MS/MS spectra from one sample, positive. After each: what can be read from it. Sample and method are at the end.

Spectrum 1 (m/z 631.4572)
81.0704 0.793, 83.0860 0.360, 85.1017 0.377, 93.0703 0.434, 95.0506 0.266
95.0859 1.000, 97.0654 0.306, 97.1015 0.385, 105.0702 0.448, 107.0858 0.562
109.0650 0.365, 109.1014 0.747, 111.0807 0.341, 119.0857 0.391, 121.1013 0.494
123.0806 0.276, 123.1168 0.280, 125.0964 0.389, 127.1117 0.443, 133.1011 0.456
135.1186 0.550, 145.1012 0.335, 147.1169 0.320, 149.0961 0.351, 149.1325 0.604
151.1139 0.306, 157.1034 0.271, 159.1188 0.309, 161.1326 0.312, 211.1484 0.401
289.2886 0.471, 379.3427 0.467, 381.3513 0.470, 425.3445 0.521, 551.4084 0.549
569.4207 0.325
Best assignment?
Fragments with one fitting formula: 161.1326 C12H17+, 149.1325 C11H17+, 147.1169 C11H15+, 145.1012 C11H13+, 123.1168 C9H15+, 119.0857 C9H11+, 111.0807 C7H11O+, 109.1014 C8H13+, 109.0650 C7H9O+, 107.0858 C8H11+, 105.0702 C8H9+, 97.1015 C7H13+, 97.0654 C6H9O+, 95.0859 C7H11+, 93.0703 C7H9+, 85.1017 C6H13+, 83.0860 C6H11+, 81.0704 C6H9+. No confident formula. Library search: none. Retention 5.9 min.

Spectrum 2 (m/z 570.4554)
81.0704 0.167 "C6H9+", 83.0861 0.073 "C6H11+", 85.0653 0.065 "C5H9O+", 85.1017 0.265 "C6H13+", 89.0601 1.000 "C4H9O2+"
90.0635 0.060, 93.0702 0.096 "C7H9+", 95.0494 0.084 "C6H7O+", 95.0859 0.138 "C7H11+", 97.1017 0.060 "C7H13+"
99.0444 0.069 "C5H7O2+", 107.0859 0.100 "C8H11+", 109.0650 0.071 "C7H9O+", 109.1015 0.099 "C8H13+", 111.0819 0.090
117.0926 0.065, 119.0857 0.101 "C9H11+", 121.1028 0.088, 125.0961 0.061, 133.0858 0.673
135.1184 0.063, 137.0961 0.061 "C9H13O+", 147.1186 0.062, 149.0958 0.098, 151.1119 0.065 "C10H15O+"
153.0929 0.082, 163.1136 0.061, 167.1065 0.099 "C10H15O2+", 175.1139 0.104, 177.1122 0.224 "C8H17O4+"
191.1091 0.065, 193.1223 0.206 "C12H17O2+", 209.1170 0.169 "C12H17O3+", 371.2266 0.096 "C16H35O9+", 447.3464 0.060
553.4304 0.122 "C29H61O9+ (loss of NH3)"
What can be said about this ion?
Best ion formula, uncertain: C29H64NO9+. This spectrum alone may not be enough to confirm it. Estimated probability 0.60. Retention 5.9 min.
Ranked candidates for C29H60O9 [M+NH4]+: CCCCCCCCCCCCCOCCOCCOCCOCCOCCOCCOCCOCCO (10%); CC(C)CCCCCCCCCCOCCOCCOCCOCCOCCOCCOCCOCCO (3%); other (87%)

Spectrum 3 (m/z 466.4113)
81.0704 0.161 "C6H9+", 83.0860 0.084 "C6H11+", 85.0662 0.042, 85.1017 0.220 "C6H13+", 89.0602 1.000
90.0635 0.052, 93.0713 0.064, 95.0496 0.057 "C6H7O+", 95.0860 0.188 "C7H11+", 97.1016 0.087 "C7H13+"
105.0712 0.044, 107.0870 0.074, 109.0664 0.044, 109.1014 0.089 "C8H13+", 119.0856 0.060 "C9H11+"
121.1027 0.076, 123.0819 0.044, 123.1170 0.053 "C9H15+", 133.0859 0.646, 134.0908 0.041
135.1167 0.056 "C10H15+", 137.0978 0.043, 145.1028 0.041, 147.1187 0.055, 149.0980 0.049
151.0972 0.060 "C6H15O4+", 151.1135 0.056, 177.1123 0.134, 180.9894 0.233, 187.1506 0.055
193.1229 0.063 "C12H17O2+", 237.0551 0.043, 239.1486 0.313 "C10H23O6+", 240.1559 0.043, 449.3849 0.231 "C25H53O6+ (loss of NH3)"
450.3877 0.080
Identity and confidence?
C25H56NO6+; most likely C25H52O6 as [M+NH4]+. No structure assigned. This scan alone may not settle the call. Estimated probability 0.80. Retention 5.9 min.
Ranked candidates for C25H52O6 [M+NH4]+: CCCCCCCCCCCCOCCOCCOCC(C)OCC(C)OCC(C)O (in silico) (8%); CCCCCCCCCCCCOCC(C)OCC(C)OCC(C)OCCOCCO (4%); other (88%)

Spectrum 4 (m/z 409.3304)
81.0704 0.567 "C6H9+", 83.0861 0.325 "C6H11+", 85.1018 0.274 "C6H13+", 89.0610 0.142, 93.0703 0.307 "C7H9+"
95.0505 0.246, 95.0859 0.488 "C7H11+", 97.0651 0.128 "C6H9O+", 97.1015 0.247 "C7H13+", 105.0701 0.158 "C8H9+"
107.0858 0.277 "C8H11+", 109.0651 0.217 "C7H9O+", 109.1014 0.379 "C8H13+", 111.0807 0.357 "C7H11O+", 119.0871 0.128
121.1027 0.286, 123.1168 0.184 "C9H15+", 125.0962 0.188, 133.1011 0.262, 135.0804 0.209
135.1184 0.202, 139.1117 0.180 "C9H15O+", 145.1031 0.139, 147.1167 0.311 "C11H15+", 151.0753 0.182 "C9H11O2+"
153.0908 0.364, 157.1010 0.214 "C12H13+", 159.1169 0.145 "C12H15+", 161.1323 0.607 "C12H17+", 165.0908 0.213 "C10H13O2+"
173.0960 0.582 "C12H13O+", 175.1116 0.285 "C12H15O+", 191.1064 1.000 "C12H15O2+", 191.1822 0.210, 257.0442 0.195
393.3210 0.295
Annotation?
The ion is C25H45O4+. This scan alone may not settle the call. Estimated probability 0.93. Retention 5.9 min.

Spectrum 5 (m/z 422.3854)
81.0705 0.086 "C6H9+", 83.0861 0.077 "C6H11+", 85.1017 0.117 "C6H13+", 89.0602 0.613, 93.0705 0.048 "C7H9+"
95.0859 0.123 "C7H11+", 97.1027 0.043, 107.0708 0.055 "C4H11O3+", 107.0859 0.068 "C8H11+", 109.0649 0.046 "C7H9O+"
109.1015 0.103 "C8H13+", 111.1183 0.031, 119.0870 0.037, 121.1027 0.058, 123.1184 0.056
133.0859 0.313, 135.1187 0.044, 137.1342 0.036, 139.1134 0.054, 147.1187 0.032
151.0985 0.042, 152.9946 0.196, 161.1345 0.034, 162.9789 0.204, 177.1145 0.069
180.9894 1.000, 181.9956 0.032, 195.1225 0.286 "C8H19O5+", 199.0001 0.070, 237.0521 0.151
293.1198 0.037, 311.1256 0.052, 377.3347 0.033, 387.3328 0.038, 405.3564 0.200 "C23H49O5+ (loss of NH3)"
406.3614 0.048
Which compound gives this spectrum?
Best ion formula, uncertain: C23H52NO5+. Estimated probability 0.85. Retention 5.9 min.

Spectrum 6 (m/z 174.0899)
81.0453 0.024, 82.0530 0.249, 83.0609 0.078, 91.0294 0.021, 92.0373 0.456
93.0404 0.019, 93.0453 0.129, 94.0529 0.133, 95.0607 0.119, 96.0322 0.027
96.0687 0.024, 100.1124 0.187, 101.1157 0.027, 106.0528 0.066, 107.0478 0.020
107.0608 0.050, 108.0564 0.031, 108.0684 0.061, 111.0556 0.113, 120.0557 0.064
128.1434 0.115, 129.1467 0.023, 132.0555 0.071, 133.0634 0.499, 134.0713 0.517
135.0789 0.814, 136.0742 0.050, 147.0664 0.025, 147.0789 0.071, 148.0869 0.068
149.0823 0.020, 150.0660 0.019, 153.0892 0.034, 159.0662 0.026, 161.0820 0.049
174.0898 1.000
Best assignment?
Fragments with one fitting formula: 134.0713 C7H8N3+, 132.0555 C7H6N3+, 120.0557 C6H6N3+, 107.0608 C6H7N2+, 95.0607 C5H7N2+. No confident formula. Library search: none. Retention 5.9 min.

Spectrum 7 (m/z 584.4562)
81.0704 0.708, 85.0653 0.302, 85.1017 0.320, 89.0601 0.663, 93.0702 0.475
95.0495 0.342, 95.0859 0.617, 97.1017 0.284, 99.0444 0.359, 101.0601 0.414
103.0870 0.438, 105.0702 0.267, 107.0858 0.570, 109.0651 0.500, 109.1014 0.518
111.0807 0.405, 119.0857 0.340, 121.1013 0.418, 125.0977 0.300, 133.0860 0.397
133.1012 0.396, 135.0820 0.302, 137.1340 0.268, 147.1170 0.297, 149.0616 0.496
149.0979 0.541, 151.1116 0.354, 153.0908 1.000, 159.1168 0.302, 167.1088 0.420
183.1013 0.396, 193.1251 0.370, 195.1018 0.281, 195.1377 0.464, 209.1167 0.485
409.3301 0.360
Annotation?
Fragments with one fitting formula: 159.1168 C12H15+, 147.1170 C11H15+, 119.0857 C9H11+, 111.0807 C7H11O+, 109.1014 C8H13+, 109.0651 C7H9O+, 107.0858 C8H11+, 105.0702 C8H9+, 103.0870 C4H11N2O+, 101.0601 C5H9O2+, 99.0444 C5H7O2+, 97.1017 C7H13+, 95.0859 C7H11+, 95.0495 C6H7O+, 93.0702 C7H9+, 89.0601 C4H9O2+, 85.1017 C6H13+, 85.0653 C5H9O+, 81.0704 C6H9+. No confident formula. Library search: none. Retention 5.9 min.

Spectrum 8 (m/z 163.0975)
80.0373 0.020, 80.0499 0.014, 81.0452 0.228 "C4H5N2+ (loss of C4H6N2)", 82.0530 0.213, 83.0608 0.085 "C4H7N2+ (loss of C4H4N2)"
95.0496 0.037, 95.0607 0.081 "C5H7N2+ (loss of C3H4N2)", 96.0563 0.018, 97.0764 0.069 "C5H9N2+ (loss of C3H2N2)", 98.0716 0.032
105.0338 1.000, 106.0370 0.093, 107.0606 0.033, 108.0559 0.016, 109.0765 0.023
110.0715 0.030, 111.0918 0.018, 113.9638 0.052, 119.0603 0.012, 120.0558 0.040 "C6H6N3+ (loss of C2H5N)"
121.0636 0.060, 121.0762 0.050 "C7H9N2+ (loss of CH2N2)", 122.0714 0.639 "C6H8N3+ (loss of C2H3N)", 123.0667 0.049, 123.0792 0.247
124.0877 0.065 "C6H10N3+ (loss of C2HN)", 125.0952 0.017, 131.0493 0.016, 131.9740 0.023, 136.0868 0.203 "C7H10N3+ (loss of HCN)"
137.0823 0.013, 138.1024 0.016, 140.0817 0.094, 146.0712 0.032, 148.0864 0.038
163.0975 0.594 "precursor"
What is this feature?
The ion is C8H11N4+. Estimated probability 1.00. Retention 5.9 min.

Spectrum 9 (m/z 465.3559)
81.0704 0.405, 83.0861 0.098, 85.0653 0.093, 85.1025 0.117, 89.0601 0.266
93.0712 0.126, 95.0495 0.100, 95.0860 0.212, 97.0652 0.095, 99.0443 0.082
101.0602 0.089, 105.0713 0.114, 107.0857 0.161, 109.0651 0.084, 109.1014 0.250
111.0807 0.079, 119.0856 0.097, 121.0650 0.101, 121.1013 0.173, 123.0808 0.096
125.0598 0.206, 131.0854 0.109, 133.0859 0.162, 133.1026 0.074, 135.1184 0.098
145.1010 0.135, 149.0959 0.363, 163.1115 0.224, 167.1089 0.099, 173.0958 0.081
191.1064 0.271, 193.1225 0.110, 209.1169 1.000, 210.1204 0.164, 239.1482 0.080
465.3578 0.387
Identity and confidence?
Fragments with one fitting formula: 145.1010 C11H13+, 131.0854 C10H11+, 125.0598 C7H9O2+, 121.0650 C8H9O+, 119.0856 C9H11+, 111.0807 C7H11O+, 109.1014 C8H13+, 109.0651 C7H9O+, 107.0857 C8H11+, 101.0602 C5H9O2+, 99.0443 C5H7O2+, 97.0652 C6H9O+, 95.0860 C7H11+, 95.0495 C6H7O+, 89.0601 C4H9O2+, 85.0653 C5H9O+, 83.0861 C6H11+, 81.0704 C6H9+. No confident formula. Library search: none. Retention 6.0 min.

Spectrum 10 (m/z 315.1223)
95.0496 0.012, 105.0338 0.176 "C7H5O+", 106.0370 0.016, 149.0596 1.000 "C9H9O2+", 150.0629 0.119
Identity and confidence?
Tentatively Diethylene glycol dibenzoate, O=C(OCCOCCOC(=O)c1ccccc1)c1ccccc1 (C18H18O5, [M+H]+). Estimated probability 0.57. Retention 6.0 min.
Ranked candidates for C18H18O5 [M+H]+: Diethylene glycol dibenzoate, O=C(OCCOCCOC(=O)c1ccccc1)c1ccccc1 (57%); other (43%)

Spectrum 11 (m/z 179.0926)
81.0452 0.036, 83.0609 0.028, 95.0607 0.206 "C5H7N2+ (loss of C3H4N2O)", 96.0559 0.058 "C4H6N3+ (loss of C4H5NO)", 97.0401 0.027
97.0764 0.076 "C5H9N2+ (loss of C3H2N2O)", 98.0715 0.022, 109.0763 0.031, 110.0715 0.119 "C5H8N3+ (loss of C3H3NO)", 111.0555 0.020
111.0807 0.019, 111.0918 0.043 "C6H11N2+ (loss of C2N2O)", 111.9684 0.046, 112.0872 0.082 "C5H10N3+ (loss of C3HNO)", 116.9720 0.080
120.0557 0.054 "C6H6N3+ (loss of C2H5NO)", 121.0762 0.022, 122.0715 0.055 "C6H8N3+ (loss of C2H3NO)", 129.9790 0.025, 134.0713 0.024
136.0868 0.114 "C7H10N3+ (loss of HNCO)", 137.0820 1.000 "C6H9N4+ (loss of C2H2O)", 137.1069 0.030, 138.0671 0.039, 138.0861 0.067
138.1021 0.108, 139.0613 0.052 "C5H7N4O+ (loss of C3H4)", 139.0736 0.022, 139.0976 0.067, 139.9876 0.040
147.0436 0.018, 152.0815 0.027, 161.0821 0.052 "C8H9N4+ (loss of H2O)", 162.1019 0.039, 163.0973 0.021
179.0926 0.198 "precursor"
What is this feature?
C8H11N4O+; most likely C8H10N4O as [M+H]+. No structure assigned. Estimated probability 0.84. Retention 6.0 min.

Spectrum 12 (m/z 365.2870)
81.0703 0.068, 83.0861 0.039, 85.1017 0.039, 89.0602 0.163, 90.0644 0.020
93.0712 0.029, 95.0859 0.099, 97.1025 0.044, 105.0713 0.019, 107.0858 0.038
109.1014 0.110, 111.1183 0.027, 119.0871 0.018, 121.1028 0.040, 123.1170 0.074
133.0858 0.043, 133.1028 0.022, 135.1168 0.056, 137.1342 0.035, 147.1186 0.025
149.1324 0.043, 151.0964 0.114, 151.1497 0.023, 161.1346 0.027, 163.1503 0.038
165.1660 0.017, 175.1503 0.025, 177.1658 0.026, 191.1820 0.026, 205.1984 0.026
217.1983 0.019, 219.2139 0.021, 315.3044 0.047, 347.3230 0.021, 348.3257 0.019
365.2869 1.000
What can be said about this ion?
Fragments with one fitting formula: 149.1324 C11H17+, 135.1168 C10H15+, 123.1170 C9H15+, 109.1014 C8H13+, 107.0858 C8H11+, 95.0859 C7H11+, 89.0602 C4H9O2+, 85.1017 C6H13+, 83.0861 C6H11+, 81.0703 C6H9+. No confident formula. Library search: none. Retention 6.0 min.

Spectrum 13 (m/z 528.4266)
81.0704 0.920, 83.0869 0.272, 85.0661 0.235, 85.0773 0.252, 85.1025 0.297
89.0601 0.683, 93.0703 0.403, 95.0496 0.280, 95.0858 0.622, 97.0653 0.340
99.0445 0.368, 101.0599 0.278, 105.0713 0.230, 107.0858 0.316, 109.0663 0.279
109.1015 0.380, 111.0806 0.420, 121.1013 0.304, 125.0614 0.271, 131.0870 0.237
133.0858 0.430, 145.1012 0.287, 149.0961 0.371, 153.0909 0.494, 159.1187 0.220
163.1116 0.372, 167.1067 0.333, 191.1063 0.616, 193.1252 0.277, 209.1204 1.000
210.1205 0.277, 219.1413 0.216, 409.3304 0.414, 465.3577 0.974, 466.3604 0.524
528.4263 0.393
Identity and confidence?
Tentative formulas, best first: C30H58NO6+ 0.61. If C30H58NO6+: assigned ions: 465.3577 C28H49O5+, 409.3304 C25H45O4+, 191.1063 C12H15O2+, 167.1067 C10H15O2+, 163.1116 C11H15O+, 145.1012 C11H13+, 111.0806 C7H11O+, 109.1015 C8H13+, 107.0858 C8H11+, 101.0599 C5H9O2+, 99.0445 C5H7O2+, 97.0653 C6H9O+, 95.0858 C7H11+, 95.0496 C6H7O+, 93.0703 C7H9+, 81.0704 C6H9+. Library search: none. Retention 6.0 min.

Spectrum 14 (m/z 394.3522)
81.0704 0.228 "C6H9+", 83.0869 0.096, 85.1026 0.322, 89.0602 1.000, 90.0640 0.036
93.0713 0.077, 95.0869 0.174, 97.1029 0.090, 105.0714 0.084, 107.0717 0.068
107.0869 0.095, 109.0658 0.034, 109.1016 0.165 "C8H13+", 111.1184 0.074, 119.0871 0.073
121.1027 0.089, 123.1182 0.073, 125.0975 0.064, 131.0869 0.034, 133.0859 0.626
133.1028 0.103, 135.1176 0.037, 145.1011 0.161 "C11H13+", 147.1186 0.108, 149.1332 0.047 "C11H17+"
151.0985 0.095, 157.1029 0.068, 159.1166 0.161 "C12H15+", 173.1345 0.077, 177.1117 0.125
195.1225 0.844 "C8H19O5+", 196.1291 0.097, 353.2925 0.082, 377.2831 0.043, 377.3258 0.524 "C21H45O5+ (loss of NH3)"
378.3296 0.145
Best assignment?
Best ion formula, uncertain: C21H48NO5+. This scan alone may not settle the call. Estimated probability 0.81. Retention 6.0 min.
Ranked candidates for C21H44O5 [M+NH4]+: 2-[2-[2-(2-tridecoxyethoxy)ethoxy]ethoxy]ethanol, CCCCCCCCCCCCCOCCOCCOCCOCCO (21%); 2-[2-[2-[2-(11-methyldodecoxy)ethoxy]ethoxy]ethoxy]ethanol, CC(C)CCCCCCCCCCOCCOCCOCCOCCO (3%); other (76%)

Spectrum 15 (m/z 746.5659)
81.0712 0.140, 83.0867 0.057, 85.0765 0.343, 85.1016 0.248 "C6H13+", 87.0445 0.155 "C4H7O2+"
89.0602 1.000 "C4H9O2+", 93.0713 0.071, 95.0505 0.063, 95.0859 0.131 "C7H11+", 97.0660 0.058
97.1023 0.036, 105.0712 0.066, 107.0860 0.125 "C8H11+", 109.0651 0.104 "C7H9O+", 109.1015 0.102 "C8H13+"
115.0765 0.062, 117.0913 0.172 "C6H13O2+", 119.0869 0.084, 121.1027 0.083, 123.0820 0.060
125.0960 0.113, 127.0769 0.059, 131.0717 0.048, 133.0858 0.598, 137.1335 0.032
145.1027 0.031, 147.1182 0.033, 149.0977 0.059, 159.1186 0.059, 167.1081 0.032
175.0982 0.036, 177.1145 0.184 "C11H15NO+•", 221.1398 0.053, 423.2056 0.033, 447.3560 0.072
729.5472 0.073
What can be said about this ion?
Best ion formula, uncertain: C37H80NO13+. This scan alone may not settle the call. Estimated probability 0.71. Retention 6.0 min.
Ranked candidates for C37H76O13 [M+NH4]+: CCCCCCCCCCCCCOCCOCCOCCOCCOCCOCCOCCOCCOCCOCCOCCOCCO (13%); other (87%)

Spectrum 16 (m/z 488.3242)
81.0705 0.029, 83.0860 0.029, 85.1017 0.146 "C6H13+", 87.0445 0.014, 87.0921 0.020
89.0602 0.952 "C4H9O2+", 90.0636 0.045, 93.0704 0.015, 95.0861 0.027, 97.0653 0.013
97.1014 0.044 "C7H13+", 99.1172 0.017, 107.0705 0.065 "C4H11O3+", 107.0857 0.014, 109.0649 0.041 "C7H9O+"
109.1014 0.021, 111.1171 0.021, 117.0911 0.019, 127.0755 0.020, 133.0859 0.448
134.0894 0.032, 145.1011 0.012, 151.0760 0.012, 151.0964 0.063 "C6H15O4+", 177.1120 0.117 "C8H17O4+"
195.1225 0.447 "C8H19O5+", 196.1259 0.039, 285.2776 0.045, 391.3412 1.000 "C22H47O5+ (loss of H3NO3S)", 392.3445 0.312
393.3474 0.033, 447.3463 0.019
What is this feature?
[M+NH4]+ of C22H46O8S; probably CCCCCCCCCCCCCCOCCOCCOCCOCCOS(=O)(=O)O or a near isomer. Likely class: Organic sulfuric acids and derivatives. Estimated probability 0.73. Retention 6.0 min.
Ranked candidates for C22H46O8S [M+NH4]+: CCCCCCCCCCCCCCOCCOCCOCCOCCOS(=O)(=O)O (73%); other (27%)

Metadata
Source given for the study: drinking fountain
Mass spectrometer: Q Exactive
Preparation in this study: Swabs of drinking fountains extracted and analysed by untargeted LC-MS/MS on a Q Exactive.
Sample: setting: public drinking fountain; material: drinking fountain swab
Title: Wide MS Course Human Habitat Group 5
Keywords: Metabolomics, Meta-metabolimcs
